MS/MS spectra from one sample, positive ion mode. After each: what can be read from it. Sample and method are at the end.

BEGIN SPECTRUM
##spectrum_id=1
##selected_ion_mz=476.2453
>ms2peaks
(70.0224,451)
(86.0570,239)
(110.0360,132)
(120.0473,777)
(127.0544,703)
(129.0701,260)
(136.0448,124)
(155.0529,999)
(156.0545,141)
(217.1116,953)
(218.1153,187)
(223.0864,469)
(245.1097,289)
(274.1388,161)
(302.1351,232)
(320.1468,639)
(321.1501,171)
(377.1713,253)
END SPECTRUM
Small ions: 127.0544 C10H7+. RT 168 s.

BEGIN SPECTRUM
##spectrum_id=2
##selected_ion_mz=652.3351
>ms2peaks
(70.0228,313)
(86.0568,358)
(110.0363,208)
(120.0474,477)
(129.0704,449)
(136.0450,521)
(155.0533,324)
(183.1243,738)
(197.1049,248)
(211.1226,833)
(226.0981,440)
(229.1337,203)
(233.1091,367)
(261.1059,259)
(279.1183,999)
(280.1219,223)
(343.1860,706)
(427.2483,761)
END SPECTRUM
Unknown. RT 175 s.

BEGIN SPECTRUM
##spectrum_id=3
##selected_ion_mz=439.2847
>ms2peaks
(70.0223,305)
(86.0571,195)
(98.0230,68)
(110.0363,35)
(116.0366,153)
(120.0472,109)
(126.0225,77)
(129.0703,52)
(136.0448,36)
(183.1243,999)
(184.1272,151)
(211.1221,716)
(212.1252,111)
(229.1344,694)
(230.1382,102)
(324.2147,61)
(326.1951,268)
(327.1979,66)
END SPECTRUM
Small ions: 98.0230 C4H4NO2+. RT 175 s.

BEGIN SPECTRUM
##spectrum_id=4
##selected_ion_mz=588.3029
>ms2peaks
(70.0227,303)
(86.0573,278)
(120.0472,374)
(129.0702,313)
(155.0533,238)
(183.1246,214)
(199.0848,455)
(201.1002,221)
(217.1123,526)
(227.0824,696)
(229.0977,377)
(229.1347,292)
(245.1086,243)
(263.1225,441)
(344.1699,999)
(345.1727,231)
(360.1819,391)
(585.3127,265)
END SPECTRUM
Unknown. RT 176 s.

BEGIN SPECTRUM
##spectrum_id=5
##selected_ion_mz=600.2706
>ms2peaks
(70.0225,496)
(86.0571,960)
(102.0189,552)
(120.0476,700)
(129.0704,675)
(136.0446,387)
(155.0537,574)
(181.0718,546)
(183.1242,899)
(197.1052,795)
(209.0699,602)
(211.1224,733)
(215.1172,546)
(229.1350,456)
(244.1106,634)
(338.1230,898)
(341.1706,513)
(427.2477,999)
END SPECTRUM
Small ions: 102.0189 C3H4NO3+. RT 176 s.

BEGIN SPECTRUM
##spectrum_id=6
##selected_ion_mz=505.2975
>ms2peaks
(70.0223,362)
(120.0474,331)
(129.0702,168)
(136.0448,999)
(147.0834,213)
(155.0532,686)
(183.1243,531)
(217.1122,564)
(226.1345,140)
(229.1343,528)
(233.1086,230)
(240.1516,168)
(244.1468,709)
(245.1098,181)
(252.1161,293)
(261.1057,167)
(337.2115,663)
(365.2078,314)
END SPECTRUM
Unassigned. RT 178 s.

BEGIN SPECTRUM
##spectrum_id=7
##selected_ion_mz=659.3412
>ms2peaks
(70.0225,93)
(120.0474,167)
(141.0720,264)
(169.0706,435) "C5H13O6+"
(199.0847,270)
(217.1124,107)
(227.0825,509) "C13H11N2O2+"
(228.0856,65)
(229.0980,182) "C13H13N2O2+"
(245.1080,108)
(247.1102,95)
(298.1404,85) "C13H20N3O5+"
(316.1522,95)
(326.1587,63) "C16H24NO6+"
(344.1702,999)
(345.1732,210)
(491.2456,138) "C19H35N6O9+"
(659.3406,240) "C32H47N6O9+ (precursor)"
END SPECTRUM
Best ion formula, uncertain: C32H47N6O9+. This spectrum alone may not be enough to confirm it. Estimated probability 0.66. RT 178 s.
Chance of each structure for C32H46N6O9 [M+H]+: CC(N)C(=O)N1CCCC1C(=O)NC(Cc1ccccc1)C(=O)N1CCCC1C(=O)NC(CCC(=O)O)C(=O)NC(C(=O)O)C(C)C (in silico) 0.15 | something else 0.85

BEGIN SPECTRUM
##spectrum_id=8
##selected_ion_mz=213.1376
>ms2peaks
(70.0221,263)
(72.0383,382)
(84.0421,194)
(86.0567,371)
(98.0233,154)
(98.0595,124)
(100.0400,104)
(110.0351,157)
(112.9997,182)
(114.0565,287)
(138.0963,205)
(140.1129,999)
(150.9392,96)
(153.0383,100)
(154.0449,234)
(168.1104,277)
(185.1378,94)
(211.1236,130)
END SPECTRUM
Unknown. RT 179 s.

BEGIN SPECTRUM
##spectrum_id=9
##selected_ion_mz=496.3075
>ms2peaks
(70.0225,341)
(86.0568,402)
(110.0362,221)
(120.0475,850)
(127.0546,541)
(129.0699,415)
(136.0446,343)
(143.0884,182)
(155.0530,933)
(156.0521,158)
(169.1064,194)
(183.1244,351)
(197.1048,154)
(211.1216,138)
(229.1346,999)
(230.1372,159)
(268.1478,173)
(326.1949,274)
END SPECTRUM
Small ions: 127.0546 C10H7+. RT 179 s.

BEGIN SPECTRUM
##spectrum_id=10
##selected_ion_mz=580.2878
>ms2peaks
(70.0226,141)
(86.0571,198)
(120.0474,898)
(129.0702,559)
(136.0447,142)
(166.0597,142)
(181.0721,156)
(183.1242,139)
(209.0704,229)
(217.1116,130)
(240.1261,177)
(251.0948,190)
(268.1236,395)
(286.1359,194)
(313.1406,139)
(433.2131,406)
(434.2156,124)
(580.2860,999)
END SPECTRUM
No confident match or formula. RT 181 s.

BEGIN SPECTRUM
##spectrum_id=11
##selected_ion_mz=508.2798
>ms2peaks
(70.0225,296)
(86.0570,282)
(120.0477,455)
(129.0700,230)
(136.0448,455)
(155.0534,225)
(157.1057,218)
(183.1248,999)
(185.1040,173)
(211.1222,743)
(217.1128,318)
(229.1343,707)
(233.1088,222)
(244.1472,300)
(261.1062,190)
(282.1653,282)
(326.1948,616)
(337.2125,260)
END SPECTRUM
Unknown. RT 182 s.

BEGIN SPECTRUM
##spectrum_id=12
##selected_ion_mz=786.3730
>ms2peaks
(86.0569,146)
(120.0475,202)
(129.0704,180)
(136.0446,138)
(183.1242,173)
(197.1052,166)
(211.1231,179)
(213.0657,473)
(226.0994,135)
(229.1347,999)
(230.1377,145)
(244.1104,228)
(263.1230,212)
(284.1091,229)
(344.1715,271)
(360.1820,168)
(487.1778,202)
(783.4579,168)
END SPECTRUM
No annotation. RT 183 s.

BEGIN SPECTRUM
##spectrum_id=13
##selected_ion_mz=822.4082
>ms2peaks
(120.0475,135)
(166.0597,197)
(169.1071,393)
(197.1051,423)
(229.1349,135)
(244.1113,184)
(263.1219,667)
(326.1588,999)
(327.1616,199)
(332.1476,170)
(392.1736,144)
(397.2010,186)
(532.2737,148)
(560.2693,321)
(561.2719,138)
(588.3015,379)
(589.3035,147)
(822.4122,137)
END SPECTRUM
Not annotated. RT 184 s.

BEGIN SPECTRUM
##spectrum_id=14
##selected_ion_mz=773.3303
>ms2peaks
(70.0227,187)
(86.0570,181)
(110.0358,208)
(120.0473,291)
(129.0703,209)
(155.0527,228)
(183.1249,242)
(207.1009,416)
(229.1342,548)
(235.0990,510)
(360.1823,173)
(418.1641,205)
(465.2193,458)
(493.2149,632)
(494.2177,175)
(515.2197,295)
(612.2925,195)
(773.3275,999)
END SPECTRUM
Unknown. RT 187 s.

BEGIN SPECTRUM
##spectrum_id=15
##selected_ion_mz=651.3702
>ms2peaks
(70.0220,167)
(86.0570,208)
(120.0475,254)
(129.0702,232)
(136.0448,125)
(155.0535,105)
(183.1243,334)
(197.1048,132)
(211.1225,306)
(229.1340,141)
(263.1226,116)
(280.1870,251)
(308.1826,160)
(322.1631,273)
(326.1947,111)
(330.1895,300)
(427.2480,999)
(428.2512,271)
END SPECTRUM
Unknown. RT 189 s.

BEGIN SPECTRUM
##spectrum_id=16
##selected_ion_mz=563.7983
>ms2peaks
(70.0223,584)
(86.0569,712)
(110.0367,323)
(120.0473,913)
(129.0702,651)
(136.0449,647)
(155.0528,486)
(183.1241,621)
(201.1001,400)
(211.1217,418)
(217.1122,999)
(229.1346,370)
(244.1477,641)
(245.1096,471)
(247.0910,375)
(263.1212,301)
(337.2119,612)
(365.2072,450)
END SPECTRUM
Unassigned. RT 192 s.

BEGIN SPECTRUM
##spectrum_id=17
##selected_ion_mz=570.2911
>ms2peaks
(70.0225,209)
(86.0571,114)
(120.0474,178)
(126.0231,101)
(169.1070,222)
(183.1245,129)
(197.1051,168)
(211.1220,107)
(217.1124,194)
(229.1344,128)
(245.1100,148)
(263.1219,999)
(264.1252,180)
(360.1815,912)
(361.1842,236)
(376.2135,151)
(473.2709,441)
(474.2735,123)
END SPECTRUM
No annotation. RT 193 s.

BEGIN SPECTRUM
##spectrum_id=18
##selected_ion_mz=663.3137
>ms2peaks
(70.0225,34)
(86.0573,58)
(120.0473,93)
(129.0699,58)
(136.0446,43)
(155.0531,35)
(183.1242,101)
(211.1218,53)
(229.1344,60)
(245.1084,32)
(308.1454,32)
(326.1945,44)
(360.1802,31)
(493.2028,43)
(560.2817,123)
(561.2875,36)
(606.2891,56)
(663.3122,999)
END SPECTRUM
Unassigned. RT 193 s.

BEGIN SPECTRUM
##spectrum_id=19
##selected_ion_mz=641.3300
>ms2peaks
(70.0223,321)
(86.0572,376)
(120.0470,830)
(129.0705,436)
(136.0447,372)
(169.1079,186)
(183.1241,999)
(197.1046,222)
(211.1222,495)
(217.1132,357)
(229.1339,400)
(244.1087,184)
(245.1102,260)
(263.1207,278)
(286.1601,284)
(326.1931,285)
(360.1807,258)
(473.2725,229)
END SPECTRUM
Small ions: 169.1079 C7H13N4O+. RT 195 s.

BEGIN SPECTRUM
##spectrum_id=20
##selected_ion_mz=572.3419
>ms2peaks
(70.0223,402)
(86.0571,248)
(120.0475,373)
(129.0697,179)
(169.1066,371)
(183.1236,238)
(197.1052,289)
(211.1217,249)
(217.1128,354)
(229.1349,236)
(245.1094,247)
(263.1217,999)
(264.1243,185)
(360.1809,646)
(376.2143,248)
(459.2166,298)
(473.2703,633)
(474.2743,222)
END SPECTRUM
Unassigned. RT 197 s.

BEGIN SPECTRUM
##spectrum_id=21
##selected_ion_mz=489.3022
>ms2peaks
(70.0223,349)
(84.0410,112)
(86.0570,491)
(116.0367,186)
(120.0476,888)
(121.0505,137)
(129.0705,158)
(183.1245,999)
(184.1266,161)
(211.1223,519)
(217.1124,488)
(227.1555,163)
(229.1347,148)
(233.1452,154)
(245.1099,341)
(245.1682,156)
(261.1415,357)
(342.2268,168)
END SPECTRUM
No annotation. RT 199 s.

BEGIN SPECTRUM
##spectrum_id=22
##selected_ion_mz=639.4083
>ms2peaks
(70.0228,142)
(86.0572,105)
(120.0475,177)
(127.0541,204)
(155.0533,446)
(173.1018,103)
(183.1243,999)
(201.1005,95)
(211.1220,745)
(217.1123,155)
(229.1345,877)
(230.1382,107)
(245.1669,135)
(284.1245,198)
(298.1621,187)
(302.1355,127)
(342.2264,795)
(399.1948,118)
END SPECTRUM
Small ions: 127.0541 C10H7+. RT 203 s.

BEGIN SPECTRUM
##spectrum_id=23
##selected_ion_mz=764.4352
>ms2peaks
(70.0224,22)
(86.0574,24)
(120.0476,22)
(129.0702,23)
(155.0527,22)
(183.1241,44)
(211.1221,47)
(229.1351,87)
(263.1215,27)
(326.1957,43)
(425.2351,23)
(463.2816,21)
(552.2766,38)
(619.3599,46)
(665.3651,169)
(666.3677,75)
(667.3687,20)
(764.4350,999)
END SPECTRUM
Not annotated. RT 211 s.

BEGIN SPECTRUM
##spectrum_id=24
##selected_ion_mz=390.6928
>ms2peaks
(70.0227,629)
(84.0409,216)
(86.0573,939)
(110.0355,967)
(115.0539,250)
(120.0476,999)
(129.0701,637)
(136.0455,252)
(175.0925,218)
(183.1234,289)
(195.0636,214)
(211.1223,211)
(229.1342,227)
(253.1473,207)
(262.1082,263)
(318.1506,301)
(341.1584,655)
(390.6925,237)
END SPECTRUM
Small ions: 115.0539 C9H7+. RT 213 s.

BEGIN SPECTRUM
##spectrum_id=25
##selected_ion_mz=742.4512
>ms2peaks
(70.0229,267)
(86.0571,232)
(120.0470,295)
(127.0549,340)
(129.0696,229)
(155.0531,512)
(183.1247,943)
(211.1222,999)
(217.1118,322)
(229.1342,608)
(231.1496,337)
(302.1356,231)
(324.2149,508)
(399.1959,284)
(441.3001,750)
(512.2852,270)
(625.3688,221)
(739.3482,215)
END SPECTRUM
Small ions: 127.0549 C10H7+. RT 216 s.

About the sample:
Instrument: impact HD
Preparation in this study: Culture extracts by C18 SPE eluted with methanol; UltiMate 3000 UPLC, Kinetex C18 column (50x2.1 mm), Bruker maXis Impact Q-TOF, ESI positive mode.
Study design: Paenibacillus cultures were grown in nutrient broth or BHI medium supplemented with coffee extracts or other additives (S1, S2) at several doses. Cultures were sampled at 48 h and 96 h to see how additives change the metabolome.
Sample: run type: medium control; time: 96 h; medium: Nutrient Broth
Dataset: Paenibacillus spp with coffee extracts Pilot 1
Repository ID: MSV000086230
